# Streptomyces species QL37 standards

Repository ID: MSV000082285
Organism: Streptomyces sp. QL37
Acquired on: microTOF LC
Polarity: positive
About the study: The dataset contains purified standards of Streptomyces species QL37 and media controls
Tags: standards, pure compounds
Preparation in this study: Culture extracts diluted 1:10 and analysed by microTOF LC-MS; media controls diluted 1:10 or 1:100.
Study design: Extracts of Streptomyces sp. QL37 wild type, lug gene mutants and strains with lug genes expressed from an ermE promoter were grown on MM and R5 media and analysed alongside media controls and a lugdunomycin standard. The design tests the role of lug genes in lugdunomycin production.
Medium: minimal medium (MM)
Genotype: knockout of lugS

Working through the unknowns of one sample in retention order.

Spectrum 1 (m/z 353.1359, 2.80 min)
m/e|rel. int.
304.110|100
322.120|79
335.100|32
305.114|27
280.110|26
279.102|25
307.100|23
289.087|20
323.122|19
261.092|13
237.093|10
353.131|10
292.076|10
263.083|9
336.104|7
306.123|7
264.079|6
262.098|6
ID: Best ion formula, uncertain: C21H21O5+. Estimated probability 0.72.
Peak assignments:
  237.093 C16H13O2+ (loss of C5H8O3)
  261.092 C18H13O2+ (loss of C3H8O3)
  263.083 C21H11+ (loss of H10O5)
  279.102 C18H15O3+ (loss of C3H6O2)
  289.087 C19H13O3+ (loss of C2H8O2)
  307.100 C19H15O4+ (loss of C2H6O)

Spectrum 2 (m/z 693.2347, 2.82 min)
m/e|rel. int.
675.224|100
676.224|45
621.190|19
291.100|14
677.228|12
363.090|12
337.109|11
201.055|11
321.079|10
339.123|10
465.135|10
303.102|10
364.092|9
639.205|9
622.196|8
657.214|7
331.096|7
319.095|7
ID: Tentative formulas, best first: C40H37O11+ (95% of fragment height); C35H37N2O13+ (100% of fragment height); C38H38NaO11+ (100% of fragment height). If right, neutral C40H36O11, [M+H]+. If C40H37O11+: fragments: 675.224 C40H35O10+, 657.214 C40H33O9+, 639.205 C40H31O8+, 621.190 C40H29O7+, 339.123 C20H19O5+, 331.096 C21H15O4+, 321.079 C12H17O10+, 319.095 C20H15O4+, 303.102 C20H15O3+, 201.055 C12H9O3+. Neutral losses: H2O to 675.224.

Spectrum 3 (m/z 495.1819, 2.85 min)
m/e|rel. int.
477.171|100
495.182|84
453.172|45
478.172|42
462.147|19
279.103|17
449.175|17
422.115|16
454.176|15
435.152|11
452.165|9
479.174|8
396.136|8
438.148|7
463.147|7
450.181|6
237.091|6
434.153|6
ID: Tentative formulas, best first: C23H31N2O8S+ (96% of fragment height). Neutral losses: H2O to 477.171, C2H2O to 453.172, CH2O2 to 449.175.

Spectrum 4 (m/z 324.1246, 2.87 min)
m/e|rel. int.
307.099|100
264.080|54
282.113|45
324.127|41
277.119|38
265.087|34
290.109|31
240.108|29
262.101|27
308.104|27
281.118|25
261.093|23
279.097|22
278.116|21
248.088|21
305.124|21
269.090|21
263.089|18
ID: Best ion formula, uncertain: C19H18NO4+. Estimated probability 0.89.
Peak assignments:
  261.093 C18H13O2+ (loss of CH5NO2)
  265.087 C17H13O3+ (loss of C2H5NO)
  278.116 C18H16NO2+ (loss of CH2O2)
  281.118 C18H17O3+ (loss of HNCO)
  282.113 C17H16NO3+ (loss of C2H2O)
  307.099 C19H15O4+ (loss of NH3)
  324.127 precursor

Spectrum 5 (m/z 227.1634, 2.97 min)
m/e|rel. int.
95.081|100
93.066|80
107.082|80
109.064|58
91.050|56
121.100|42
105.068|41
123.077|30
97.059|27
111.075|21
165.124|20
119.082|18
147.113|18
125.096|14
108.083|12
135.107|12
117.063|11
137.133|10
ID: Likely formula C13H22O3 ([M+H]+, ion C13H23O3+). Much of the strong signal is not assigned to this ion.

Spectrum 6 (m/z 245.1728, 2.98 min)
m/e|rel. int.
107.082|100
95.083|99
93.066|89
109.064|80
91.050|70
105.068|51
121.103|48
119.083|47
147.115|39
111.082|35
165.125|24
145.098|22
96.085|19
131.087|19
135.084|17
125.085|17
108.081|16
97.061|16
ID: Ion formula C13H25O4+; adduct and structure open. Another ion of the same compound would help confirm this. Much of the strong signal is not assigned to this ion.

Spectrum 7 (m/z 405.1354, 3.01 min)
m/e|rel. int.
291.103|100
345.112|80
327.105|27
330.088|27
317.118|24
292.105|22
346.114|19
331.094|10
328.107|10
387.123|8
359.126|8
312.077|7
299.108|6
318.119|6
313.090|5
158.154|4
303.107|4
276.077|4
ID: Tentative formulas, best first: C25H17N4O2+ (97% of fragment height). Neutral losses: C2H4O2 to 345.112.

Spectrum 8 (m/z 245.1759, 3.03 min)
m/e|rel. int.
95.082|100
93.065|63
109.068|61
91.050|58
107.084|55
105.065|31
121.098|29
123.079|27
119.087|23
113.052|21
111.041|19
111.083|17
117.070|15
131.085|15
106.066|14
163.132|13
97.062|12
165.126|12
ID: Ion formula C13H25O4+; adduct and structure open. Another ion of the same compound would help confirm this. Much of the strong signal is not assigned to this ion.

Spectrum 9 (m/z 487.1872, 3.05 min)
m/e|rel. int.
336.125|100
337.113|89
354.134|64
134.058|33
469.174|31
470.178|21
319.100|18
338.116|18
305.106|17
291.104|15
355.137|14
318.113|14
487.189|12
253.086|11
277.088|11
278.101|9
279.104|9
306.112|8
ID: Tentative formulas, best first: C26H28N2NaO6+ (100% of fragment height). Neutral losses: H2O to 469.174.

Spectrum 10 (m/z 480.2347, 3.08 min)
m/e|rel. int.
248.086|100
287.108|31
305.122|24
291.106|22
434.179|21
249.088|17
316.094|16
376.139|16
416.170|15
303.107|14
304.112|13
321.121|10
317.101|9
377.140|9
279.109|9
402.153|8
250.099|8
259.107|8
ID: Tentative formulas, best first: C27H34N3O3S+ (100% of fragment height); C23H34N3O8+ (96% of fragment height).

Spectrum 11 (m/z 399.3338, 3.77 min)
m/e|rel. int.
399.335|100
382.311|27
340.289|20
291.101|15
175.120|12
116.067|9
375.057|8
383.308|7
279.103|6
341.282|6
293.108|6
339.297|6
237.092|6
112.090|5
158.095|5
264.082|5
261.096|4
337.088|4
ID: Best ion formula, uncertain: C21H43N4O3+.

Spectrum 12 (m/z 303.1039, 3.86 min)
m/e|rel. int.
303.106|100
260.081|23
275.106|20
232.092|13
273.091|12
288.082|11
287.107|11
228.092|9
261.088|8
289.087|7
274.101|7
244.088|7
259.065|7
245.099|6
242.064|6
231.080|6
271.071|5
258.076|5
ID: Neutral losses: CO to 275.106, CH2O to 273.091.

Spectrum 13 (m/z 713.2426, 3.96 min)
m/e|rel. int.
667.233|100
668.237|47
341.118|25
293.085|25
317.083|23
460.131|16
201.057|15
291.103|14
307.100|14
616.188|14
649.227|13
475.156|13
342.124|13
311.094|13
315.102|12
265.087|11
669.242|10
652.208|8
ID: Tentative formulas, best first: C31H41N2O17+ (100% of fragment height). Neutral losses: CH2O2 to 667.233, CH2O2 + H2O to 649.227.

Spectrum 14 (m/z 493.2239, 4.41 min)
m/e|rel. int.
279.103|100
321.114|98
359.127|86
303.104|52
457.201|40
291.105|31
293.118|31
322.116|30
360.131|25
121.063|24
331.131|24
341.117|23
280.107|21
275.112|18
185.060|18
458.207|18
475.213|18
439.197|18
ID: Best ion formula, uncertain: C29H33O7+. Estimated probability 0.55.
Peak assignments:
  185.060 C12H9O2+
  275.112 C12H19O7+
  279.103 C18H15O3+
  293.118 C19H17O3+
  303.104 C20H15O3+ (loss of C9H18O4)
  321.114 C20H17O4+ (loss of C9H16O3)
  331.131 C22H19O3+ (loss of C7H14O4)
  359.127 C23H19O4+ (loss of C6H14O3)
  457.201 C29H29O5+ (loss of 2 H2O)
  475.213 C29H31O6+ (loss of H2O)

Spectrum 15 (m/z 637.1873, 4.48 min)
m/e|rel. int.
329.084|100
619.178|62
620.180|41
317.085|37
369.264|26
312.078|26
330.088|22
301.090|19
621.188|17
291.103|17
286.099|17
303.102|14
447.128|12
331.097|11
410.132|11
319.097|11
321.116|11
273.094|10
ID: Tentative formulas, best first: C26H38O16P+ (100% of fragment height); C28H33N2O15+ (94% of fragment height); C23H33N4O17+ (100% of fragment height). Neutral losses: H2O to 619.178.

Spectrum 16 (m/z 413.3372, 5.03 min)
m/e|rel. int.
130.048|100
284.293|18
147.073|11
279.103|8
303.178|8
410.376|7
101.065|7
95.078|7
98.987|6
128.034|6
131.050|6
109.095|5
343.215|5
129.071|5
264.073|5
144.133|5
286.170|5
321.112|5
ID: Best ion formula, uncertain: C23H45N2O4+. Much of the strong signal is not assigned to this ion.

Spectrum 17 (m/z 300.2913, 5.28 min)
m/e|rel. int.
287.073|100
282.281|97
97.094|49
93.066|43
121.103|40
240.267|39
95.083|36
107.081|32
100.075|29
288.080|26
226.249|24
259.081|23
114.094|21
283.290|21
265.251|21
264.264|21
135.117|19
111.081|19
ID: Ion formula C18H38NO2+; adduct and structure open. Much of the strong signal is not assigned to this ion.

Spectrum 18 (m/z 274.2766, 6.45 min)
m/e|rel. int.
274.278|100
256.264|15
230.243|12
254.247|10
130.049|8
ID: Likely formula C16H35NO2 ([M+H]+, ion C16H36NO2+).
